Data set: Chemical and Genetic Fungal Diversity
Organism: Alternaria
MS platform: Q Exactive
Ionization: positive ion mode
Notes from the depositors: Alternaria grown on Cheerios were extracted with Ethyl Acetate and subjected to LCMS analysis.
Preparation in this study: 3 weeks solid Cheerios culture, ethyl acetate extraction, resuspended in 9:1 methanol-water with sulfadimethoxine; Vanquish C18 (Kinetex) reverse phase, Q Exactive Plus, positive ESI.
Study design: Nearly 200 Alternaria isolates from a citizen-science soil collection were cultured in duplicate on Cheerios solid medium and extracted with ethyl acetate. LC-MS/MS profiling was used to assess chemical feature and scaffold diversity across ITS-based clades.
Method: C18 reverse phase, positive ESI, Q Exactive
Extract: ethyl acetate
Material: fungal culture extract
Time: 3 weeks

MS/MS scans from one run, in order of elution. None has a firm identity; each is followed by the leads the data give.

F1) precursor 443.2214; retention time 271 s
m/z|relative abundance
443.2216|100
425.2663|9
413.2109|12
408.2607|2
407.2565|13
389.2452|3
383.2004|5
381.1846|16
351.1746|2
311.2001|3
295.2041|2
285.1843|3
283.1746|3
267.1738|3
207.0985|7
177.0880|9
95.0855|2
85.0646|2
Tentatively COCOCN(COC)c1nc(N(COC)COC)nc(N(COC)COC)n1 or a related isomer (C16H32N6O7, [M+Na]+).
Structure candidates for C16H32N6O7 [M+Na]+, most likely first: COCOCN(COC)c1nc(N(COC)COC)nc(N(COC)COC)n1: 0.20; COCN(COC)c1nc(N(COC)COC)nc(N(COC)COCCO)n1 (in silico): 0.04; not listed: 0.76
Peak assignments: 443.2216: C16H32N6NaO7+ precursor; 413.2109: C15H30N6NaO6+; 383.2004: C14H28N6NaO5+; 381.1846: C14H26N6NaO5+; 351.1746: C13H24N6NaO4+; 283.1746: C12H27O7+; 95.0855: C7H11+; 85.0646: C5H9O+

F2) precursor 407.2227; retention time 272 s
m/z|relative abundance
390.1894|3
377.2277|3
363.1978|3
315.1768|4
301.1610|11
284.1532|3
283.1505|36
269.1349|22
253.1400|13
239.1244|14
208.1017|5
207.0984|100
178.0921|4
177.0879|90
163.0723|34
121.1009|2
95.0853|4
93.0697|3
Likely formula C15H30N6O7 ([M+H]+, ion C15H31N6O7+).
Structure candidates for C15H30N6O7 [M+H]+, most likely first: COCOCN(COC)c1nc(N(CO)COC)nc(N(COC)COC)n1: 0.49; not listed: 0.51
Peak assignments: 315.1768: C12H23N6O4+; 301.1610: C11H21N6O4+; 283.1505: C10H23N2O7+; 207.0984: C8H11N6O+; 177.0879: C7H9N6+; 163.0723: C6H7N6+

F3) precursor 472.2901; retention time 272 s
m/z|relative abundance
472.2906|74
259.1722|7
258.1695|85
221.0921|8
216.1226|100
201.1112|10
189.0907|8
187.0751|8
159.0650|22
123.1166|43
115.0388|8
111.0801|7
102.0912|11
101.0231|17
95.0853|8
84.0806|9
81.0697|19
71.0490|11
Ion formula probably C24H42NO8+. This scan alone may not settle the call.
Peak assignments: 472.2906: C24H42NO8+ precursor; 258.1695: C13H24NO4+; 216.1226: C10H18NO4+; 201.1112: C10H17O4+; 189.0907: C12H13O2+; 187.0751: C12H11O2+; 159.0650: C7H11O4+; 123.1166: C9H15+; 115.0388: C5H7O3+; 111.0801: C7H11O+; 102.0912: C5H12NO+; 101.0231: C4H5O3+; 95.0853: C7H11+; 84.0806: C5H10N+; 81.0697: C6H9+; 71.0490: C4H7O+

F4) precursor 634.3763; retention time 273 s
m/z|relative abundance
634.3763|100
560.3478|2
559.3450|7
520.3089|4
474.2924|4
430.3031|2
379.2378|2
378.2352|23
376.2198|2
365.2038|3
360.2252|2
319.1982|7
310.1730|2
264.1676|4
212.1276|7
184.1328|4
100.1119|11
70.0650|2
Likely formula C30H53N5O8 ([M+Na]+, ion C30H53N5NaO8+).
Peak assignments: 634.3763: C30H53N5NaO8+ precursor; 559.3450: C28H48N4NaO6+; 520.3089: C24H43N5NaO6+; 376.2198: C18H31N3NaO4+; 365.2038: C17H30N2NaO5+; 360.2252: C18H31N3NaO3+; 319.1982: C16H28N2NaO3+; 310.1730: C13H25N3NaO4+; 264.1676: C12H23N3NaO2+; 212.1276: C11H18NO3+; 184.1328: C10H18NO2+; 100.1119: C6H14N+; 70.0650: C4H8N+

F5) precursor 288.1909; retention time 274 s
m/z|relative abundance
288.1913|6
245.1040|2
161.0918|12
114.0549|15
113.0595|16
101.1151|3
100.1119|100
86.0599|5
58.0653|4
Likely formula C13H25N3O4 ([M+H]+, ion C13H26N3O4+).
Peak assignments: 288.1913: C13H26N3O4+ precursor; 161.0918: C6H13N2O3+; 114.0549: C5H8NO2+; 113.0595: C6H9O2+; 100.1119: C6H14N+; 86.0599: C4H8NO+

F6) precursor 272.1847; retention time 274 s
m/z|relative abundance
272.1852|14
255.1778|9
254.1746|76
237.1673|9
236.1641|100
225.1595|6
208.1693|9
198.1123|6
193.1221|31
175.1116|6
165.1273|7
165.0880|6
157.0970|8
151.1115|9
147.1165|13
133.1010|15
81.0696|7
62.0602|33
A weak lead: NAE 12:2;O2, C14H25NO4, [M+H]+.
Peak assignments: 272.1852: C14H26NO4+ precursor; 254.1746: C14H24NO3+; 236.1641: C14H22NO2+; 208.1693: C13H22NO+; 198.1123: C10H16NO3+; 193.1221: C12H17O2+; 175.1116: C12H15O+; 165.1273: C11H17O+; 151.1115: C10H15O+; 147.1165: C11H15+; 133.1010: C10H13+; 81.0696: C6H9+; 62.0602: C2H8NO+

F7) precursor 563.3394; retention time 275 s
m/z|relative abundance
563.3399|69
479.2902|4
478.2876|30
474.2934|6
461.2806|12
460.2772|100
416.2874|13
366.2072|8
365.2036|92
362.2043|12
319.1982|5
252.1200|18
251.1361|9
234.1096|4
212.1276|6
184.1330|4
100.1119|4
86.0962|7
Likely formula C27H48N4O7 ([M+Na]+, ion C27H48N4NaO7+).
Peak assignments: 563.3399: C27H48N4NaO7+ precursor; 478.2876: C23H41N3NaO6+; 474.2934: C24H41N3NaO5+; 460.2772: C23H39N3NaO5+; 416.2874: C22H39N3NaO3+; 362.2043: C17H29N3NaO4+; 319.1982: C16H28N2NaO3+; 252.1200: C11H19NNaO4+; 251.1361: C11H20N2NaO3+; 234.1096: C11H17NNaO3+; 212.1276: C11H18NO3+; 184.1330: C10H18NO2+; 86.0962: C5H12N+

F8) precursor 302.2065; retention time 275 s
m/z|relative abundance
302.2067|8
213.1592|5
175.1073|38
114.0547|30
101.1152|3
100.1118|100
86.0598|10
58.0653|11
Likely formula C14H27N3O4 ([M+H]+, ion C14H28N3O4+).
Peak assignments: 302.2067: C14H28N3O4+ precursor; 213.1592: C11H21N2O2+; 175.1073: C7H15N2O3+; 114.0547: C5H8NO2+; 100.1118: C6H14N+; 86.0598: C4H8NO+; 58.0653: C3H8N+

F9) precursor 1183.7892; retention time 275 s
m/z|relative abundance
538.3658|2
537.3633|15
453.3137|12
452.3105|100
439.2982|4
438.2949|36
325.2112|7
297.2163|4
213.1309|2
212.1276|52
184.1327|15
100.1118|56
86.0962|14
Low-mass fragments fit 100.1118 C6H14N+, 86.0962 C5H12N+.

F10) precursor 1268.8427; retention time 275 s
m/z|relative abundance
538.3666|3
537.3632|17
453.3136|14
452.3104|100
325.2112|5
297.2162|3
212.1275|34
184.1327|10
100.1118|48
Likely formula C31H55N5O8 ([2M+NH4]+, ion C62H114N11O16+). Another ion of the same compound would help confirm this.
Peak assignments: 452.3104: C24H42N3O5+; 325.2112: C17H29N2O4+; 212.1275: C11H18NO3+; 184.1327: C10H18NO2+; 100.1118: C6H14N+

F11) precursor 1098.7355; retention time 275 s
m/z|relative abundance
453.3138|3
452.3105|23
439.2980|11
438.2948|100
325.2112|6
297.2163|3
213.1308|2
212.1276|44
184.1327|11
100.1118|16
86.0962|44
Ion formula probably C54H100N9O14+. Another ion of the same compound would help confirm this.
Peak assignments: 452.3105: C24H42N3O5+; 438.2948: C23H40N3O5+; 325.2112: C17H29N2O4+; 212.1276: C11H18NO3+; 184.1327: C10H18NO2+; 100.1118: C6H14N+; 86.0962: C5H12N+

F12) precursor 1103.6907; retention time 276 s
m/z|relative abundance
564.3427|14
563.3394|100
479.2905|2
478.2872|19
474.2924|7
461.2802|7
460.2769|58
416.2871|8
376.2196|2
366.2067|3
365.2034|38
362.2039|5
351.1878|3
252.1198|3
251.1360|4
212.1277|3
Ion formula probably C54H96N8NaO14+.

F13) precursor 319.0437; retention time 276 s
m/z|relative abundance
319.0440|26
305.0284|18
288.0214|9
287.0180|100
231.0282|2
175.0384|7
Tentatively Lateropyrone, COC(=O)c1oc(=O)c2c(O)c3c(=O)cc(C)oc3cc2c1O or a related isomer (C15H10O8, [M+H]+).
Structure candidates for C15H10O8 [M+H]+, most likely first: Lateropyrone, COC(=O)c1oc(=O)c2c(O)c3c(=O)cc(C)oc3cc2c1O: 0.43; COC(=O)c1c(C)c2c(=O)cc(O)c3c(O)oc(O)c(c1=O)c32: 0.15; not listed: 0.42
Peak assignments: 319.0440: C15H11O8+ precursor; 305.0284: C14H9O8+; 175.0384: C10H7O3+

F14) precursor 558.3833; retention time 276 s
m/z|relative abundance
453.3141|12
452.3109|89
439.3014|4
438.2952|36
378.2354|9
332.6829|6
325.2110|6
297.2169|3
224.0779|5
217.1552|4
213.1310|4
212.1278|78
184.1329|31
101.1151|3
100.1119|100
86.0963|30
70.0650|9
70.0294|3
Ion formula probably C27H52N5O7+.
Peak assignments: 452.3109: C24H42N3O5+; 438.2952: C23H40N3O5+; 325.2110: C17H29N2O4+; 224.0779: C8H10N5O3+; 212.1278: C11H18NO3+; 184.1329: C10H18NO2+; 100.1119: C6H14N+; 86.0963: C5H12N+; 70.0650: C4H8N+

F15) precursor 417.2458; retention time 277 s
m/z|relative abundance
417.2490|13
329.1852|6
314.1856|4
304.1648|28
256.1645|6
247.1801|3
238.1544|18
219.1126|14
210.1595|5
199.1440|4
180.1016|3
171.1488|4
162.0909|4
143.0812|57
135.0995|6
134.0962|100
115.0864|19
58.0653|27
Low-mass fragments fit 143.0812 C6H11N2O2+, 134.0962 C9H12N+, 115.0864 C5H11N2O+, 58.0653 C3H8N+.

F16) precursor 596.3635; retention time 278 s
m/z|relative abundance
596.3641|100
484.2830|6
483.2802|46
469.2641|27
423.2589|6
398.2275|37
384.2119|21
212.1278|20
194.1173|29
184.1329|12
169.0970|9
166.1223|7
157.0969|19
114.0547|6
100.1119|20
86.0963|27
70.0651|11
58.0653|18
Likely Destruxin F, CCC(C)C1NC(=O)C2CCCN2C(=O)C(CC(C)O)OC(=O)CCNC(=O)C(C)N(C)C(=O)C(C(C)C)N(C)C1=O or a close isomer (C29H49N5O8, [M+H]+). Likely class: Peptidomimetics.
Peak assignments: 596.3641: C29H50N5O8+ precursor; 483.2802: C23H39N4O7+; 469.2641: C22H37N4O7+; 423.2589: C21H35N4O5+; 398.2275: C19H32N3O6+; 384.2119: C18H30N3O6+; 212.1278: C11H18NO3+; 194.1173: C11H16NO2+; 184.1329: C10H18NO2+; 169.0970: C8H13N2O2+; 166.1223: C10H16NO+; 157.0969: C7H13N2O2+; 114.0547: C5H8NO2+; 100.1119: C6H14N+; 86.0963: C5H12N+; 70.0651: C4H8N+; 58.0653: C3H8N+

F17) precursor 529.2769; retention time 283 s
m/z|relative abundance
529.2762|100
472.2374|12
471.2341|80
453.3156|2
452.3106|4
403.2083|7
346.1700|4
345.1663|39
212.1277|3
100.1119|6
Likely formula C28H42O8 ([M+Na]+, ion C28H42NaO8+).
Peak assignments: 529.2762: C28H42NaO8+ precursor; 471.2341: C25H36NaO7+; 403.2083: C21H32NaO6+; 345.1663: C18H26NaO5+

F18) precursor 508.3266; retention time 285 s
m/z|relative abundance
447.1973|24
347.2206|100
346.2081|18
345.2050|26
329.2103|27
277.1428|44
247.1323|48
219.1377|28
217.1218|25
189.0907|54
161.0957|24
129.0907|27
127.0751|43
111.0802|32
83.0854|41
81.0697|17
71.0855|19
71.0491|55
Likely formula C28H42O7 ([M+NH4]+, ion C28H46NO7+).
Peak assignments: 347.2206: C21H31O4+; 345.2050: C21H29O4+; 329.2103: C21H29O3+; 277.1428: C16H21O4+; 247.1323: C15H19O3+; 219.1377: C14H19O2+; 217.1218: C14H17O2+; 189.0907: C12H13O2+; 161.0957: C11H13O+; 129.0907: C7H13O2+; 127.0751: C7H11O2+; 111.0802: C7H11O+; 83.0854: C6H11+; 81.0697: C6H9+; 71.0855: C5H11+; 71.0491: C4H7O+

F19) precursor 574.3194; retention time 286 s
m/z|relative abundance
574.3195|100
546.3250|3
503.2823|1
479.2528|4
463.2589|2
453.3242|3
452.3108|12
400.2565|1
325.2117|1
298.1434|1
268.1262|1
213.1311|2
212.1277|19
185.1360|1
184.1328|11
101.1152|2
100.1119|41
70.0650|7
Likely formula C27H45N5O7 ([M+Na]+, ion C27H45N5NaO7+). Another ion of the same compound would help confirm this.
Peak assignments: 574.3195: C27H45N5NaO7+ precursor; 546.3250: C26H45N5NaO6+; 452.3108: C24H42N3O5+; 212.1277: C11H18NO3+; 184.1328: C10H18NO2+; 100.1119: C6H14N+; 70.0650: C4H8N+

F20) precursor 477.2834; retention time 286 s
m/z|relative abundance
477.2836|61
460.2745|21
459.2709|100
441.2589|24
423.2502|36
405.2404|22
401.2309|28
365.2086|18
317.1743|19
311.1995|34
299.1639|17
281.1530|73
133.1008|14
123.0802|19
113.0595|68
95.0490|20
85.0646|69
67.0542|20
Likely formula C27H40O7 ([M+H]+, ion C27H41O7+).
Peak assignments: 477.2836: C27H41O7+ precursor; 405.2404: C27H33O3+; 401.2309: C24H33O5+; 317.1743: C19H25O4+; 311.1995: C21H27O2+; 299.1639: C19H23O3+; 133.1008: C10H13+; 123.0802: C8H11O+; 113.0595: C6H9O2+; 95.0490: C6H7O+; 85.0646: C5H9O+; 67.0542: C5H7+

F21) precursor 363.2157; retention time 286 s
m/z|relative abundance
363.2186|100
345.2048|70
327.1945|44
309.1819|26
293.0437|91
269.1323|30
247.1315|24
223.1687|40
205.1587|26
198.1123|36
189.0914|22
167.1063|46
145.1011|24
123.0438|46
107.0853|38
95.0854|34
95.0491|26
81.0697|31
Likely formula C21H30O5 ([M+H]+, ion C21H31O5+).
Peak assignments: 363.2186: C21H31O5+ precursor; 345.2048: C21H29O4+; 327.1945: C21H27O3+; 247.1315: C15H19O3+; 223.1687: C14H23O2+; 205.1587: C14H21O+; 189.0914: C12H13O2+; 167.1063: C10H15O2+; 145.1011: C11H13+; 123.0438: C7H7O2+; 107.0853: C8H11+; 95.0854: C7H11+; 95.0491: C6H7O+; 81.0697: C6H9+

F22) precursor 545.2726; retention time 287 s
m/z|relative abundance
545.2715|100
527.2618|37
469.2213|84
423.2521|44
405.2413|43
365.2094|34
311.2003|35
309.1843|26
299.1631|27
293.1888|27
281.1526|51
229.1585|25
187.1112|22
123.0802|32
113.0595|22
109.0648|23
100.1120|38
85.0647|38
Precursor loses H2O to 527.2618, C6H12O6 to 365.2094. Low-mass fragments fit 123.0802 C8H11O+, 113.0595 C6H9O2+, 109.0648 C7H9O+, 100.1120 C6H14N+, 85.0647 C5H9O+. Formula candidates: C29H38N4NaO5+ (score 0.14, explains 100%).

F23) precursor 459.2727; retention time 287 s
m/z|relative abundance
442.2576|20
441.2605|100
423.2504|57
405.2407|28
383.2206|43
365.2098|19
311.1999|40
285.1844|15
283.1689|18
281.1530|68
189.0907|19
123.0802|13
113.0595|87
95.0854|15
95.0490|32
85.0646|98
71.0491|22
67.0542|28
Likely formula C27H38O6 ([M+H]+, ion C27H39O6+).
Peak assignments: 405.2407: C27H33O3+; 383.2206: C24H31O4+; 365.2098: C24H29O3+; 311.1999: C21H27O2+; 285.1844: C19H25O2+; 283.1689: C19H23O2+; 281.1530: C19H21O2+; 189.0907: C12H13O2+; 123.0802: C8H11O+; 113.0595: C6H9O2+; 95.0854: C7H11+; 95.0490: C6H7O+; 85.0646: C5H9O+; 71.0491: C4H7O+; 67.0542: C5H7+

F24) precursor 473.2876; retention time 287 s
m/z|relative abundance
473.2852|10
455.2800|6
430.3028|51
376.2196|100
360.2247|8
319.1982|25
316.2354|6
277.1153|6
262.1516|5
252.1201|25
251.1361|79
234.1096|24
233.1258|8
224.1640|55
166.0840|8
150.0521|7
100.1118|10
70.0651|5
Ion formula probably C28H41O6+. This scan alone may not settle the call. Much of the strong signal is not assigned to this ion.

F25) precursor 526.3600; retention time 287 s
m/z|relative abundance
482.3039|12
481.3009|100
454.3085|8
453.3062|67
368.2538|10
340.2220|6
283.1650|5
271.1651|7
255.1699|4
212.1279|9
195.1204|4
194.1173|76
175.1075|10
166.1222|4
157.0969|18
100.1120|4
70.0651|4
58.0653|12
Low-mass fragments fit 157.0969 C7H13N2O2+, 58.0653 C3H8N+.
